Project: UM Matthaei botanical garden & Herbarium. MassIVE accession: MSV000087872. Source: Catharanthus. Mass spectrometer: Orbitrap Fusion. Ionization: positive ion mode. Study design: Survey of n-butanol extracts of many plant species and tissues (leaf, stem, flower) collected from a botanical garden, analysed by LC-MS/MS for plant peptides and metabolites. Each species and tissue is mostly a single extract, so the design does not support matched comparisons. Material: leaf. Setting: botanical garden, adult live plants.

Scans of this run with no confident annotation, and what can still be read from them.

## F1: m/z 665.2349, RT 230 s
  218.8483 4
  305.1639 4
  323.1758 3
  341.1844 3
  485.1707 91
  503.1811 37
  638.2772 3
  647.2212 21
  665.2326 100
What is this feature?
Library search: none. Formula candidates: C34H37N2O12+ (79% of fragment height); C32H38N2NaO12+ (79% of fragment height); C31H43ClNaO12+ (79% of fragment height). Precursor loses C6H10O5 to 503.1811, C6H12O6 to 485.1707.

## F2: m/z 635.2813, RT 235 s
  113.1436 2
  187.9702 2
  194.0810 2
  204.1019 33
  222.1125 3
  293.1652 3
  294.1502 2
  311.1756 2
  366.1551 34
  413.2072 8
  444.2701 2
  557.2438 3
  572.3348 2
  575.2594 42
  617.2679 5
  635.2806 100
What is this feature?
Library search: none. Formula candidates: C31H43N2O12+ (88% of fragment height). Precursor loses C2H4O2 to 575.2594.

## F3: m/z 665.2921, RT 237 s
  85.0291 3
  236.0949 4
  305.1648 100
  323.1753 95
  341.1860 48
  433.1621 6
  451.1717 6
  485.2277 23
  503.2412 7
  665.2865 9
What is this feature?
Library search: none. Formula candidates: C32H45N2O13+ (93% of fragment height). Precursor loses C6H12O6 to 485.2277, C12H20O10 to 341.1860.

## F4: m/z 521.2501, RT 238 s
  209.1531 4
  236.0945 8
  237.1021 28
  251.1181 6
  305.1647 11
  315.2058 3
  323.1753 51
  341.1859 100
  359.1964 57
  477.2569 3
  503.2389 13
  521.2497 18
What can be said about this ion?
C26H37N2O9+; most likely C26H36N2O9 as [M+H]+. No structure assigned.
Fragment ions: 237.1021 C15H13N2O+; 251.1181 C16H15N2O+; 323.1753 C20H23N2O2+; 341.1859 C20H25N2O3+; 359.1964 C20H27N2O4+; 503.2389 C26H35N2O8+ (H2O lost); 521.2497 C26H37N2O9+ precursor

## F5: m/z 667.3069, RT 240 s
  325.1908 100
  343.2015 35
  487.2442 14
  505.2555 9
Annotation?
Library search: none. Formula candidates: C32H47N2O13+ (100% of fragment height). Precursor loses C6H12O6 to 487.2442, C12H20O10 to 343.2015.

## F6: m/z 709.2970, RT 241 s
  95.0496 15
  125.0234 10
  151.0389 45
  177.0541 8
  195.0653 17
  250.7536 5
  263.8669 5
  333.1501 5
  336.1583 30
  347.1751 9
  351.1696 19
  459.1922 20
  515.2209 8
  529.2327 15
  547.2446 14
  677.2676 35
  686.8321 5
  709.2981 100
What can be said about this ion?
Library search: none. Formula candidates: C37H45N2O12+ (86% of fragment height). Precursor loses C6H10O5 to 547.2446, C6H12O6 to 529.2327. Small ions: 125.0234 C6H5O3+, 95.0496 C6H7O+.

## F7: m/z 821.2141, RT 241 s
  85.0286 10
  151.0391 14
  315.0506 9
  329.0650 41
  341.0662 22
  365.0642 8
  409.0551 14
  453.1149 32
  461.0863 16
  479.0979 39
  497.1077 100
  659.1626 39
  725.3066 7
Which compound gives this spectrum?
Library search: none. No confident formula. Precursor loses C6H10O5 to 659.1626, C12H20O10 to 497.1077. Small ions: 85.0286 C4H5O2+.

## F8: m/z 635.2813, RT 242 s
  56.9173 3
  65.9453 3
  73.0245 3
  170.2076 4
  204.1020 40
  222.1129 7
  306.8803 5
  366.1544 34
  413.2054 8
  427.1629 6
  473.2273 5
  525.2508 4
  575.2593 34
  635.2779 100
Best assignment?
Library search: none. Formula candidates: C31H43N2O12+ (77% of fragment height). Precursor loses C2H4O2 to 575.2593, C6H10O5 to 473.2273.

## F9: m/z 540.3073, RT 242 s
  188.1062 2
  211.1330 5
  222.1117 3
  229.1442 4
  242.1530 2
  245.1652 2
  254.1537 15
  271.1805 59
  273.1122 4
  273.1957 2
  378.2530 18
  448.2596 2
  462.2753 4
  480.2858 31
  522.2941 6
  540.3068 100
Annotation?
C30H42N3O6+; most likely C30H41N3O6 as [M+H]+. No structure assigned.
Fragment ions: 211.1330 C12H19O3+; 222.1117 C12H16NO3+; 229.1442 C12H21O4+; 254.1537 C17H20NO+; 271.1805 C17H23N2O+; 273.1122 C16H17O4+; 273.1957 C17H25N2O+; 378.2530 C24H32N3O+; 462.2753 C28H36N3O3+ (C2H6O3 lost); 480.2858 C28H38N3O4+ (C2H4O2 lost); 522.2941 C30H40N3O5+ (H2O lost); 540.3068 C30H42N3O6+ precursor

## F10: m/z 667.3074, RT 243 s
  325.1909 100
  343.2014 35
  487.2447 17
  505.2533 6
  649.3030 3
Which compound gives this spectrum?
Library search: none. Formula candidates: C32H47N2O13+ (77% of fragment height). Precursor loses C6H12O6 to 487.2447, C12H20O10 to 343.2014.

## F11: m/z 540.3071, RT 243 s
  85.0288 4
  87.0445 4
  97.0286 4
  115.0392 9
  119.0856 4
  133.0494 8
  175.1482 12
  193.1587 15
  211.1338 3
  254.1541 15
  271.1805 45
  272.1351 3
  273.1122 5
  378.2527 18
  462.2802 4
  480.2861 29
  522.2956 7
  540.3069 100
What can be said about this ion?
C30H42N3O6+; most likely C30H41N3O6 as [M+H]+. No structure assigned.
Fragment ions: 85.0288 C4H5O2+; 87.0445 C4H7O2+; 97.0286 C5H5O2+; 115.0392 C5H7O3+; 119.0856 C9H11+; 133.0494 C5H9O4+; 175.1482 C13H19+; 193.1587 C13H21O+; 211.1338 C12H19O3+; 254.1541 C17H20NO+; 271.1805 C17H23N2O+; 273.1122 C16H17O4+; 378.2527 C24H32N3O+; 480.2861 C28H38N3O4+ (C2H4O2 lost); 522.2956 C30H40N3O5+ (H2O lost); 540.3069 C30H42N3O6+ precursor

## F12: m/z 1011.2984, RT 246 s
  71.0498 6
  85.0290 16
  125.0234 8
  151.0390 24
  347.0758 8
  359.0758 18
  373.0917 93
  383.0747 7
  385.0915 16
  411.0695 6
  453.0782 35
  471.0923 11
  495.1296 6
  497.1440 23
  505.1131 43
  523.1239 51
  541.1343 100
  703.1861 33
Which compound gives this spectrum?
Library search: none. No confident formula. Small ions: 125.0234 C6H5O3+, 85.0290 C4H5O2+, 71.0498 C4H7O+.

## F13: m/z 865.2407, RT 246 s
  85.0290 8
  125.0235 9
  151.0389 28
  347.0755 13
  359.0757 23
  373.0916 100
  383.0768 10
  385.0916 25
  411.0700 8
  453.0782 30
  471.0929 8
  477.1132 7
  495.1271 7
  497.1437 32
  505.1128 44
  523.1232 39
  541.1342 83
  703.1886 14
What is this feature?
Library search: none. No confident formula. Precursor loses C6H10O5 to 703.1886, C12H20O10 to 541.1342. Small ions: 125.0235 C6H5O3+, 85.0290 C4H5O2+.

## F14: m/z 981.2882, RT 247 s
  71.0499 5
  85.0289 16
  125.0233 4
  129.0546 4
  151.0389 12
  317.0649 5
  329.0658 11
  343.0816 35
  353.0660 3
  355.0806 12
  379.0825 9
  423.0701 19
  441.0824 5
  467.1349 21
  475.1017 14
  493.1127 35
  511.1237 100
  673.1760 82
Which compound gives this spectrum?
Best ion formula, uncertain: C42H54NaO25+. Another ion of the same compound would help confirm this.
Fragment ions: 71.0499 C4H7O+; 85.0289 C4H5O2+; 151.0389 C8H7O3+; 329.0658 C17H13O7+; 343.0816 C18H15O7+; 379.0825 C21H15O7+; 441.0824 C22H17O10+; 467.1349 C25H23O9+

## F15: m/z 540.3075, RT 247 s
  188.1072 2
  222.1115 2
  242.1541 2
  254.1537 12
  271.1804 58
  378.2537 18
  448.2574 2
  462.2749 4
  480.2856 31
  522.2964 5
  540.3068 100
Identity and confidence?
C30H42N3O6+; most likely C30H41N3O6 as [M+H]+. No structure assigned.
Fragment ions: 254.1537 C17H20NO+; 271.1804 C17H23N2O+; 378.2537 C24H32N3O+; 462.2749 C28H36N3O3+ (C2H6O3 lost); 480.2856 C28H38N3O4+ (C2H4O2 lost); 522.2964 C30H40N3O5+ (H2O lost); 540.3068 C30H42N3O6+ precursor

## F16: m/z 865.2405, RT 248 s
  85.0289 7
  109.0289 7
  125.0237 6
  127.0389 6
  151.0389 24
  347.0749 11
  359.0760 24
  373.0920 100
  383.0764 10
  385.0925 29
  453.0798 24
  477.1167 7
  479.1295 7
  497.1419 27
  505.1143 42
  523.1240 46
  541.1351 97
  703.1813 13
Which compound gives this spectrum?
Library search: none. No confident formula. Precursor loses C12H20O10 to 541.1351. Small ions: 125.0237 C6H5O3+, 109.0289 C6H5O2+, 85.0289 C4H5O2+.

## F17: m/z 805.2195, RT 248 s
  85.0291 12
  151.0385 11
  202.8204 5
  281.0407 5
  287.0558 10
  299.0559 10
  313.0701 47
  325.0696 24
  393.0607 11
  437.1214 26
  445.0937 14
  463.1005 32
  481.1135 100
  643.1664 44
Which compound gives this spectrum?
C37H41O20+; most likely C37H40O20 as [M+H]+. No structure assigned.
Fragment ions: 85.0291 C4H5O2+; 151.0385 C8H7O3+; 287.0558 C15H11O6+; 299.0559 C16H11O6+; 313.0701 C17H13O6+; 325.0696 C18H13O6+; 393.0607 C21H13O8+; 437.1214 C24H21O8+; 445.0937 C25H17O8+; 463.1005 C25H19O9+; 481.1135 C25H21O10+; 643.1664 C31H31O15+

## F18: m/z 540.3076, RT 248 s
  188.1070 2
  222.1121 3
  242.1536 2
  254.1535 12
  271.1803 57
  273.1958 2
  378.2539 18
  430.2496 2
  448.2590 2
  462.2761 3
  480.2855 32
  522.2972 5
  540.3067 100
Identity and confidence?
C30H42N3O6+; most likely C30H41N3O6 as [M+H]+. No structure assigned.
Fragment ions: 222.1121 C12H16NO3+; 254.1535 C17H20NO+; 271.1803 C17H23N2O+; 378.2539 C24H32N3O+; 430.2496 C27H32N3O2+; 462.2761 C28H36N3O3+ (C2H6O3 lost); 480.2855 C28H38N3O4+ (C2H4O2 lost); 522.2972 C30H40N3O5+ (H2O lost); 540.3067 C30H42N3O6+ precursor

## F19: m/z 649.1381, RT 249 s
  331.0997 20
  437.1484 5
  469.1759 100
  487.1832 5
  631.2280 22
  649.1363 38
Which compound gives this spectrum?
The ion is C27H30NaO17+. This scan alone may not settle the call. Much of the strong signal is not assigned to this ion.

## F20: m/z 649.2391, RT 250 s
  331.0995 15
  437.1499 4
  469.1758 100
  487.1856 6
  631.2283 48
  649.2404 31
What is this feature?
Best ion formula, uncertain: C34H37N2O11+. Another ion of the same compound would help confirm this.
Fragment ions: 331.0995 C9H19N2O11+; 469.1758 C28H25N2O5+; 487.1856 C28H27N2O6+; 631.2283 C34H35N2O10+ (H2O lost); 649.2404 C34H37N2O11+ precursor

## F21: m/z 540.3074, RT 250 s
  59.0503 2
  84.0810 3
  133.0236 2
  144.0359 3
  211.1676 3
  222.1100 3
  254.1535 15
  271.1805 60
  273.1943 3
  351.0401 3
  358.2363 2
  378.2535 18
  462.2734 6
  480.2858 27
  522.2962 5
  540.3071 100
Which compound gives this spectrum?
C30H42N3O6+; most likely C30H41N3O6 as [M+H]+. No structure assigned.
Fragment ions: 84.0810 C5H10N+; 254.1535 C17H20NO+; 271.1805 C17H23N2O+; 378.2535 C24H32N3O+; 480.2858 C28H38N3O4+ (C2H4O2 lost); 522.2962 C30H40N3O5+ (H2O lost); 540.3071 C30H42N3O6+ precursor

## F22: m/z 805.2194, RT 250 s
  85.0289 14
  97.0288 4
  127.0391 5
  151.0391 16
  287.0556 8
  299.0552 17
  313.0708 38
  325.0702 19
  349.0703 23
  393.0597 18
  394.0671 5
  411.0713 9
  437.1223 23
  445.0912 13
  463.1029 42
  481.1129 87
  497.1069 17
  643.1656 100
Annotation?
C37H41O20+; most likely C37H40O20 as [M+H]+. No structure assigned.
Fragment ions: 85.0289 C4H5O2+; 97.0288 C5H5O2+; 127.0391 C6H7O3+; 151.0391 C8H7O3+; 287.0556 C15H11O6+; 299.0552 C16H11O6+; 313.0708 C17H13O6+; 325.0702 C18H13O6+; 349.0703 C20H13O6+; 393.0597 C21H13O8+; 411.0713 C21H15O9+; 437.1223 C24H21O8+; 445.0912 C25H17O8+; 463.1029 C25H19O9+; 481.1129 C25H21O10+; 497.1069 C25H21O11+; 643.1656 C31H31O15+

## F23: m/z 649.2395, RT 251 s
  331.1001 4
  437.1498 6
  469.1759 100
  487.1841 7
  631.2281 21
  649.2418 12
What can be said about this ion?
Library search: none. Formula candidates: C34H37N2O11+ (93% of fragment height). Precursor loses H2O to 631.2281, C6H12O6 to 469.1759.

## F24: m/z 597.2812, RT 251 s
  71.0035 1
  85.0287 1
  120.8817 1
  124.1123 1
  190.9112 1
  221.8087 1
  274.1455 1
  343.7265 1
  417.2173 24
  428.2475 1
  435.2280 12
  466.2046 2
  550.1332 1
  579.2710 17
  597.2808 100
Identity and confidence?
C32H41N2O9+; most likely C32H40N2O9 as [M+H]+. No structure assigned.
Fragment ions: 85.0287 C4H5O2+; 124.1123 C8H14N+; 274.1455 C16H20NO3+; 417.2173 C26H29N2O3+; 435.2280 C26H31N2O4+; 579.2710 C32H39N2O8+ (H2O lost); 597.2808 C32H41N2O9+ precursor

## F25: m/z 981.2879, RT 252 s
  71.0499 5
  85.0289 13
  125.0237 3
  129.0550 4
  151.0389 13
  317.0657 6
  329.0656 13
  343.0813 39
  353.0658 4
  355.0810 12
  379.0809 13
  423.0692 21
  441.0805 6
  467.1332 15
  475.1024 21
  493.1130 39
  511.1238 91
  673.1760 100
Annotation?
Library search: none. No confident formula. Small ions: 85.0289 C4H5O2+, 71.0499 C4H7O+.
